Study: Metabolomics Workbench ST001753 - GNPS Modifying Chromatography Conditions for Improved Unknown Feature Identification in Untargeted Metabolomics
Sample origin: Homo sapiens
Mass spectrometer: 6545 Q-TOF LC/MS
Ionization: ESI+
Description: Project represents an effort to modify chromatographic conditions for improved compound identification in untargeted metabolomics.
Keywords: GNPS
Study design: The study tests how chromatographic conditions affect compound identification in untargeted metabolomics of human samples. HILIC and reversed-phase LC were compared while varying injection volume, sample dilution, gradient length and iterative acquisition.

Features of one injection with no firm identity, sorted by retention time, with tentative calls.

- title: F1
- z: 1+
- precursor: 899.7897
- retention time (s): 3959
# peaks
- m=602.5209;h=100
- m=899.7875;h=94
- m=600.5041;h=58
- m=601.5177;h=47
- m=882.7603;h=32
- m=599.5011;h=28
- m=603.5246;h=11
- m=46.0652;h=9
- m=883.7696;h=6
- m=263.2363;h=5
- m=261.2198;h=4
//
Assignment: Ion formula probably C57H104NO6+. What was isolated is the M+1 isotope of that ion.

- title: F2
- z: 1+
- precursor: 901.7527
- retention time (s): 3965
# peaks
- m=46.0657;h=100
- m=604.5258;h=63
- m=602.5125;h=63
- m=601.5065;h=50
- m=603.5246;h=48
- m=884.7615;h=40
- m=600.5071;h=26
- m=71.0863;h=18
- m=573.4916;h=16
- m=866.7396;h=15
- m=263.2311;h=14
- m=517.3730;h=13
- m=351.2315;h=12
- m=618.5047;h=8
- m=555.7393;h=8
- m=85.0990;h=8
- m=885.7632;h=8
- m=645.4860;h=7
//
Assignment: Low-mass fragments fit 46.0657 C2H8N+. No formula scored well. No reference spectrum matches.

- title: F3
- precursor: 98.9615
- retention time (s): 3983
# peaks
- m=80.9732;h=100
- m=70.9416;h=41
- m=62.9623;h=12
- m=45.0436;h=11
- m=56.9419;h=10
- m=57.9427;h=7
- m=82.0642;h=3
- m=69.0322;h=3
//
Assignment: Reads as inorganic or metal-containing ion. (p = 0.80)

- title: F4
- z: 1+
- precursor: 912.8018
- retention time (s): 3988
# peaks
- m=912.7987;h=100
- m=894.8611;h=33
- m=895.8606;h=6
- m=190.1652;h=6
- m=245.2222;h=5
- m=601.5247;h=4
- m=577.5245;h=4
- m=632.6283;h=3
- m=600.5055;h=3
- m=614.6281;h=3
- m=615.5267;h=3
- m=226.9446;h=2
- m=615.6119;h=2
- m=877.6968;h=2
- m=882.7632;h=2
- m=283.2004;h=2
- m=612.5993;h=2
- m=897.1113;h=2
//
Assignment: Ion formula probably C58H106NO6+.

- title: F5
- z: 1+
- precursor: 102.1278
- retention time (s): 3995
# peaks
- m=58.0654;h=100 "C3H8N+"
- m=102.1277;h=69 "C6H16N+ precursor"
- m=74.0964;h=53 "C4H12N+"
- m=46.0654;h=52 "C2H8N+"
- m=72.0803;h=20 "C4H10N+"
- m=57.0706;h=12 "C4H9+"
- m=41.0386;h=9 "C3H5+"
- m=44.0485;h=6 "C2H6N+"
- m=73.9375;h=5
- m=73.0879;h=4
- m=87.0688;h=3
//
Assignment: [M+H]+ of C6H15N; a weak lead is Triethylamine, CCN(CC)CC or something close to it. (p = 0.50).
Ranked candidates for C6H15N [M+H]+: Triethylamine, CCN(CC)CC, p=48% | something else, p=52%

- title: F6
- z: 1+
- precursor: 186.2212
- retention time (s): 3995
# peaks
- m=186.2206;h=100 "C12H28N+ precursor"
- m=130.1579;h=97 "C8H20N+"
- m=57.0700;h=31 "C4H9+"
- m=41.0390;h=24 "C3H5+"
- m=74.0961;h=13 "C4H12N+"
- m=87.0997;h=4
- m=86.0958;h=4
- m=154.9574;h=3
//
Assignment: Ion formula probably C12H28N+. The call may need more than this one scan. (p = 0.84)

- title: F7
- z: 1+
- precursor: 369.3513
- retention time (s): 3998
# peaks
- m=369.3494;h=100 "C27H45+ precursor"
- m=161.1323;h=72 "C12H17+"
- m=147.1155;h=55
- m=83.0860;h=44 "C6H11+"
- m=135.1160;h=39 "C10H15+"
- m=81.0692;h=36 "C6H9+"
- m=95.0854;h=34 "C7H11+"
- m=109.1009;h=34 "C8H13+"
- m=189.1633;h=33 "C14H21+"
- m=201.1609;h=31
- m=97.1003;h=30 "C7H13+"
- m=111.1161;h=27 "C8H15+"
- m=71.0855;h=23 "C5H11+"
- m=175.1463;h=23
- m=257.2263;h=23 "C19H29+"
- m=203.1774;h=23
- m=107.0847;h=22 "C8H11+"
- m=69.0687;h=21
//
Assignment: [M+H-2H2O]+ of C27H48O2; a weak lead is 5-beta-cholestan-3-beta,6-beta-diol, CC(C)CCCC(C)C1CCC2C3CC(O)C4CC(O)CCC4(C)C3CCC12C or something close to it. (p = 0.65).
Ranked candidates: Cholesterol, CC(C)CCCC(C)C1CCC2C3CC=C4CC(O)CCC4(C)C3CCC12C as [M+H-H2O]+, p=30% | 5-beta-cholestan-3-beta,6-beta-diol, CC(C)CCCC(C)C1CCC2C3CC(O)C4CC(O)CCC4(C)C3CCC12C as [M+H-2H2O]+, p=5% | something else, p=65%

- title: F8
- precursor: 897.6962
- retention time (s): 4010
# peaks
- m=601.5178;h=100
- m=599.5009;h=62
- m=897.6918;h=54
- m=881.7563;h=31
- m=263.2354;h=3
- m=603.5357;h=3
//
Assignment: Ion formula probably C57H94NaO6+.

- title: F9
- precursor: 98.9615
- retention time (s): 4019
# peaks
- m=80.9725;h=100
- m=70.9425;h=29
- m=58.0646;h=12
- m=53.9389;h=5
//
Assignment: Reads as inorganic or metal-containing ion. This scan alone may not settle the call. (p = 0.78)

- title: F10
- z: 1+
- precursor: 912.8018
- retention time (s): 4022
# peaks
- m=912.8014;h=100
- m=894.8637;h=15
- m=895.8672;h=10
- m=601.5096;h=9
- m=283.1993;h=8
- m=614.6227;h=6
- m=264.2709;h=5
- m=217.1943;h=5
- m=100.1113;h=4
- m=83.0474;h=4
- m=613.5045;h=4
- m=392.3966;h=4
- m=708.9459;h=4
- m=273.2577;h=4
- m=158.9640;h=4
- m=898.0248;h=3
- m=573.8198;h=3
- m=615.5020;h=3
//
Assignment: Ion formula probably C58H106NO6+.

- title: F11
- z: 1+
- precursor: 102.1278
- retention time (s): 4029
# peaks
- m=58.0652;h=100 "C3H8N+"
- m=102.1271;h=56 "C6H16N+ precursor"
- m=74.0963;h=44 "C4H12N+"
- m=46.0652;h=33 "C2H8N+"
- m=72.0807;h=14 "C4H10N+"
- m=41.0392;h=12 "C3H5+"
- m=44.0495;h=4 "C2H6N+"
- m=57.0700;h=4 "C4H9+"
- m=71.9520;h=4
- m=73.9299;h=3
//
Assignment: [M+H]+ of C6H15N; a weak lead is Triethylamine, CCN(CC)CC or something close to it. Likely class: Organonitrogen compounds. (p = 0.50).
Ranked candidates for C6H15N [M+H]+: Triethylamine, CCN(CC)CC, p=47% | something else, p=53%

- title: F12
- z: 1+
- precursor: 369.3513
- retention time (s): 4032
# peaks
- m=147.1161;h=100 "C11H15+"
- m=161.1310;h=96
- m=95.0857;h=92 "C7H11+"
- m=369.3494;h=63 "C27H45+ precursor"
- m=203.1786;h=59 "C15H23+"
- m=111.1164;h=58 "C8H15+"
- m=109.1000;h=53 "C8H13+"
- m=81.0701;h=46 "C6H9+"
- m=135.1158;h=44 "C10H15+"
- m=97.1015;h=42 "C7H13+"
- m=215.1782;h=40 "C16H23+"
- m=121.1013;h=40 "C9H13+"
- m=175.1470;h=29 "C13H19+"
- m=205.1932;h=28
- m=83.0839;h=28
- m=123.1157;h=27 "C9H15+"
- m=105.0704;h=26 "C8H9+"
- m=71.0857;h=23 "C5H11+"
//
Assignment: [M+H-2H2O]+ of C27H48O2; a weak lead is 5-beta-cholestan-3-beta,6-beta-diol, CC(C)CCCC(C)C1CCC2C3CC(O)C4CC(O)CCC4(C)C3CCC12C or something close to it. (p = 0.65)

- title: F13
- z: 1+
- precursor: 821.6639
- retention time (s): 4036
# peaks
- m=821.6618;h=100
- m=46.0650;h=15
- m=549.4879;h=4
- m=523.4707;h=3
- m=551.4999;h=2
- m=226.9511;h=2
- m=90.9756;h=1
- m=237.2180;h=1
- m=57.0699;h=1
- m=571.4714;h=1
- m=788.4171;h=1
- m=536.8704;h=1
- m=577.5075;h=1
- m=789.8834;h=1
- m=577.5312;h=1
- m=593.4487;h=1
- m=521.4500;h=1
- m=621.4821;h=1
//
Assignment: Low-mass fragments fit 57.0699 C4H9+, 46.0650 C2H8N+. No formula scored well. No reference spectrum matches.

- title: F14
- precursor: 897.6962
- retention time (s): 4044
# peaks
- m=897.6932;h=100 "C57H94NaO6+ precursor"
- m=599.5011;h=56
- m=601.5186;h=51 "C39H69O4+"
- m=881.7570;h=26
- m=603.5308;h=15
- m=263.2338;h=4 "C16H32NaO+"
- m=74.0969;h=4
- m=261.2187;h=3 "C16H30NaO+"
- m=863.7530;h=3
- m=627.5318;h=3
- m=46.0649;h=2
- m=69.0692;h=2
- m=109.1016;h=2
- m=245.2243;h=2
- m=243.2094;h=2
- m=294.2254;h=2
//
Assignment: Ion formula probably C57H94NaO6+.

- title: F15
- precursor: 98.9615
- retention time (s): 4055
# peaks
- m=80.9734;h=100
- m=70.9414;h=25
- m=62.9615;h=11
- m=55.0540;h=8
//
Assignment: Reads as inorganic or metal-containing ion. (p = 0.80)

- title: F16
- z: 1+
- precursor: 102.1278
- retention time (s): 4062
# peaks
- m=58.0651;h=100 "C3H8N+"
- m=102.1275;h=45 "C6H16N+ precursor"
- m=46.0658;h=37 "C2H8N+"
- m=74.0965;h=25 "C4H12N+"
- m=72.0809;h=12 "C4H10N+"
- m=41.0392;h=8 "C3H5+"
- m=44.0498;h=7 "C2H6N+"
- m=83.9296;h=4
- m=46.0292;h=3
- m=57.0694;h=3
//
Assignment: [M+H]+ of C6H15N; a weak lead is Triethylamine, CCN(CC)CC or something close to it. Likely class: Organonitrogen compounds. (p = 0.50).
Ranked candidates for C6H15N [M+H]+: Triethylamine, CCN(CC)CC, p=48% | something else, p=52%

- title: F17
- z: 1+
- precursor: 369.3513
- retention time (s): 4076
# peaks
- m=369.3490;h=100 "C27H45+ precursor"
- m=161.1317;h=56 "C12H17+"
- m=147.1155;h=56 "C11H15+"
- m=109.1010;h=41 "C8H13+"
- m=135.1155;h=41
- m=111.1168;h=32 "C8H15+"
- m=149.1315;h=29 "C11H17+"
- m=97.1009;h=25 "C7H13+"
- m=175.1465;h=25
- m=71.0856;h=25 "C5H11+"
- m=123.1172;h=23 "C9H15+"
- m=69.0699;h=23 "C5H9+"
- m=243.2074;h=22
- m=81.0692;h=21 "C6H9+"
- m=57.0704;h=21 "C4H9+"
- m=201.1607;h=18
- m=313.2920;h=16
- m=189.1637;h=16 "C14H21+"
//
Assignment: [M+H-2H2O]+ of C27H48O2; a weak lead is 5-beta-cholestan-3-beta,6-beta-diol, CC(C)CCCC(C)C1CCC2C3CC(O)C4CC(O)CCC4(C)C3CCC12C or something close to it. (p = 0.66).
Ranked candidates: Cholesterol, CC(C)CCCC(C)C1CCC2C3CC=C4CC(O)CCC4(C)C3CCC12C as [M+H-H2O]+, p=30% | 5-beta-cholestan-3-beta,6-beta-diol, CC(C)CCCC(C)C1CCC2C3CC(O)C4CC(O)CCC4(C)C3CCC12C as [M+H-2H2O]+, p=5% | something else, p=65%

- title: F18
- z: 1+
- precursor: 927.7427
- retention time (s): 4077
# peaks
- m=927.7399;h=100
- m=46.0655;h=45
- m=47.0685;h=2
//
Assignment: Ion formula C59H100NaO6+; adduct and structure open. Another ion of the same compound would help confirm this.

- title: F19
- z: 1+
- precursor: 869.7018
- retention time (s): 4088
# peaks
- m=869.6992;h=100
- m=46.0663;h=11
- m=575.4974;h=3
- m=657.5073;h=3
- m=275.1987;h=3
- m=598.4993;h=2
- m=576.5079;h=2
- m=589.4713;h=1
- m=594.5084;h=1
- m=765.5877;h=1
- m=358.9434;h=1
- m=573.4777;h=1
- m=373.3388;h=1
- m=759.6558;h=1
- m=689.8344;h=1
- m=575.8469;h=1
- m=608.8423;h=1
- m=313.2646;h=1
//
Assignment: Ion formula probably C53H98KO6+. Another ion of the same compound would help confirm this.

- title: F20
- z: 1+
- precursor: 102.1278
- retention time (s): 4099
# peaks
- m=58.0654;h=100 "C3H8N+"
- m=102.1271;h=54 "C6H16N+ precursor"
- m=74.0970;h=48 "C4H12N+"
- m=46.0653;h=43 "C2H8N+"
- m=72.0808;h=22 "C4H10N+"
- m=73.9362;h=9
- m=44.0499;h=9 "C2H6N+"
- m=41.0390;h=8 "C3H5+"
- m=72.9366;h=6
- m=57.9342;h=6
- m=57.0695;h=5 "C4H9+"
- m=43.0174;h=4
- m=83.9293;h=4
//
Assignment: [M+H]+ of C6H15N; a weak lead is Triethylamine, CCN(CC)CC or something close to it. (p = 0.50).
Ranked candidates for C6H15N [M+H]+: Triethylamine, CCN(CC)CC, p=48% | something else, p=52%

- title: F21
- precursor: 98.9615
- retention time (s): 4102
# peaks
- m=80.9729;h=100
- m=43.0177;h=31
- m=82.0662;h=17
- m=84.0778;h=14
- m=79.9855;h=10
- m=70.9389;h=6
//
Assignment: Reads as inorganic or metal-containing ion. (p = 0.80)

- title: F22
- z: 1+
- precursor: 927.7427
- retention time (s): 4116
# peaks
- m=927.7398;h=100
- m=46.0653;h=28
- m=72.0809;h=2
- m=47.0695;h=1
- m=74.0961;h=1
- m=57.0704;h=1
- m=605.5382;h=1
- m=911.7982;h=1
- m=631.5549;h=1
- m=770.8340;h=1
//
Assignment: Low-mass fragments fit 72.0809 C4H10N+, 46.0653 C2H8N+. No formula scored well. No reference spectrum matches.

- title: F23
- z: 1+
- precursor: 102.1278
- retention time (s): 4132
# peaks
- m=58.0650;h=100 "C3H8N+"
- m=102.1274;h=75 "C6H16N+ precursor"
- m=74.0964;h=67 "C4H12N+"
- m=46.0652;h=61 "C2H8N+"
- m=72.0808;h=23 "C4H10N+"
- m=44.0492;h=16 "C2H6N+"
- m=57.0694;h=15 "C4H9+"
- m=41.0387;h=11 "C3H5+"
- m=87.0687;h=4
//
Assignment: [M+H]+ of C6H15N; a weak lead is Triethylamine, CCN(CC)CC or something close to it. (p = 0.50).
Ranked candidates for C6H15N [M+H]+: Triethylamine, CCN(CC)CC, p=48% | something else, p=52%

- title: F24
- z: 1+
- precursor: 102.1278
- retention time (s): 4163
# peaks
- m=74.0967;h=100 "C4H12N+"
- m=58.0649;h=100 "C3H8N+"
- m=102.1272;h=73 "C6H16N+ precursor"
- m=46.0657;h=47 "C2H8N+"
- m=72.0811;h=23 "C4H10N+"
- m=44.0503;h=16 "C2H6N+"
- m=57.0699;h=16 "C4H9+"
- m=41.0384;h=9 "C3H5+"
- m=67.9351;h=4
//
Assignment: [M+H]+ of C6H15N; a weak lead is Triethylamine, CCN(CC)CC or something close to it. (p = 0.50).
Ranked candidates for C6H15N [M+H]+: Triethylamine, CCN(CC)CC, p=47% | something else, p=53%

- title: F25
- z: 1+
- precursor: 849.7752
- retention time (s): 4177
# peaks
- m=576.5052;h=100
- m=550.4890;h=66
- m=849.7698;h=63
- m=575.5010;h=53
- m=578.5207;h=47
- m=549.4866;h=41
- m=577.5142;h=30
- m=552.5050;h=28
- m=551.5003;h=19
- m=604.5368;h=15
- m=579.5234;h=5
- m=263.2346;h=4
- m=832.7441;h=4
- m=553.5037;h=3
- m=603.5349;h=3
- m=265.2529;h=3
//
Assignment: Ion formula C53H102NO6+; adduct and structure open. What was isolated is the M+1 isotope of that ion.
